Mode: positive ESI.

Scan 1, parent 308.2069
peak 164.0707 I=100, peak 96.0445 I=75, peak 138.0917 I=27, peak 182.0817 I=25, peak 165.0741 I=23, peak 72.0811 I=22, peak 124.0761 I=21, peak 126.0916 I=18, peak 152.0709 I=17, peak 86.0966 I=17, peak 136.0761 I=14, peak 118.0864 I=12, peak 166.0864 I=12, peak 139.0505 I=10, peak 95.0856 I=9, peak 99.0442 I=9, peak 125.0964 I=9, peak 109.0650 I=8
The ion is C14H30NO6+. A better scan would help confirm this. (p = 0.91). tR 3.0 min.

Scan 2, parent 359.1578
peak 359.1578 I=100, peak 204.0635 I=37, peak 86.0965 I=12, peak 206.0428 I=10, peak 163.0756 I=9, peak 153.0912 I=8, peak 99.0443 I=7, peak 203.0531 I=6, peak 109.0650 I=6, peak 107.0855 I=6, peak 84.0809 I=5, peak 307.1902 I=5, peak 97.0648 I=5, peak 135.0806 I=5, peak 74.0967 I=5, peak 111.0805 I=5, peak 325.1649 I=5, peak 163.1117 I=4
Ion C17H24N2NaO5+, likely [M+Na]+ of C17H24N2O5; structure open. This ion alone may not settle the call. (p = 0.77). tR 3.0 min.

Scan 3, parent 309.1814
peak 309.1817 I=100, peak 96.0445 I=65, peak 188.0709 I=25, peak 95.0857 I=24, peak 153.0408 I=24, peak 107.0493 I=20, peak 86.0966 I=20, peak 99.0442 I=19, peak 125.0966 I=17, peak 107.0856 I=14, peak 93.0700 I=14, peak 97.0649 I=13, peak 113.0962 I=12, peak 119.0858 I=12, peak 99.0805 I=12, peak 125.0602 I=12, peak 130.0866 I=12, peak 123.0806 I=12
Ion C16H25N2O4+, likely [M+H]+ of C16H24N2O4; structure open. A better scan would help confirm this. (p = 0.73). tR 3.0 min.

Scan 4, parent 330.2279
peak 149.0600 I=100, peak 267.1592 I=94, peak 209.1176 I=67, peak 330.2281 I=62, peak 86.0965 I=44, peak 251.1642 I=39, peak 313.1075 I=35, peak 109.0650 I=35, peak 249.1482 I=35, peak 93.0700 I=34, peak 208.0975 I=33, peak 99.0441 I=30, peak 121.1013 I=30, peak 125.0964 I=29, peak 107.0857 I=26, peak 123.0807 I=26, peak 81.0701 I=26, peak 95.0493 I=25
Tentative composition C17H32NO5+. (p = 0.59). tR 3.0 min.

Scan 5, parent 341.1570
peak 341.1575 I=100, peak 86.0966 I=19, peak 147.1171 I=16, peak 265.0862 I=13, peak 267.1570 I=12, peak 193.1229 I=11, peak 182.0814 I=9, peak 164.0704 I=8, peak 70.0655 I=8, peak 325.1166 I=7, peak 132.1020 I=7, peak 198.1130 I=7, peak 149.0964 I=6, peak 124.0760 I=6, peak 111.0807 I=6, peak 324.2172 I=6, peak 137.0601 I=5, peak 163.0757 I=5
Mass differences fit C2H2O3 to 267.1570. By mass alone: 149.0964 C10H13O+, 147.1171 C11H15+, 132.1020 C6H14NO2+, 86.0966 C5H12N+, 70.0655 C4H8N+. tR 3.0 min.

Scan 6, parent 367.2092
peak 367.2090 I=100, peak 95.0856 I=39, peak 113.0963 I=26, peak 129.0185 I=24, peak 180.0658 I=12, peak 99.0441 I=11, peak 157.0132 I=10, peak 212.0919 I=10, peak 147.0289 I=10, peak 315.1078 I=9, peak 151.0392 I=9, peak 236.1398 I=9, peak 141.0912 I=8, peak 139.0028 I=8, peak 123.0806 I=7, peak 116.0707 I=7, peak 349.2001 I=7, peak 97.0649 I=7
Mass differences fit H2O to 349.2001. By mass alone: 157.0132 C6H5O5+, 129.0185 C5H5O4+, 113.0963 C7H13O+, 99.0441 C5H7O2+, 95.0856 C7H11+. tR 3.0 min.

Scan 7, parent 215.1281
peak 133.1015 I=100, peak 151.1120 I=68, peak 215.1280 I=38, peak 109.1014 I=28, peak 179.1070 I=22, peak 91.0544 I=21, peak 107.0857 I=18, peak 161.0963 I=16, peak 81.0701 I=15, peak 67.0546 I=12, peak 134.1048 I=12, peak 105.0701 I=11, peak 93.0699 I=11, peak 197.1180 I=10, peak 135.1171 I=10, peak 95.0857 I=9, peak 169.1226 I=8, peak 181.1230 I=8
A weak lead: FA 11:2;O2, C11H18O4, [M+H]+. (p = 0.59). tR 3.0 min.

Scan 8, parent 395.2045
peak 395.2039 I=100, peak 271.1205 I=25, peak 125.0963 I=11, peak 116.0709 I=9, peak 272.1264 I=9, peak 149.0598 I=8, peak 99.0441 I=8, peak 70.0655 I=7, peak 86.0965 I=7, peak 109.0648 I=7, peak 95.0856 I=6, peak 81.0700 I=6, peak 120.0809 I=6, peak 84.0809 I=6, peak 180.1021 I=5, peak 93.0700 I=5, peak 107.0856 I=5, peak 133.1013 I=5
By mass alone: 125.0963 C8H13O+, 116.0709 C5H10NO2+, 99.0441 C5H7O2+, 86.0965 C5H12N+, 70.0655 C4H8N+. tR 3.0 min.

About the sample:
Sample origin: Homo sapiens
Instrument: Q Exactive
Study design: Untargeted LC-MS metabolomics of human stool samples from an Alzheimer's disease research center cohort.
Material: stool
Dataset: U19 Stanford ADRC Samples
Keywords: metabolomics, stool samples
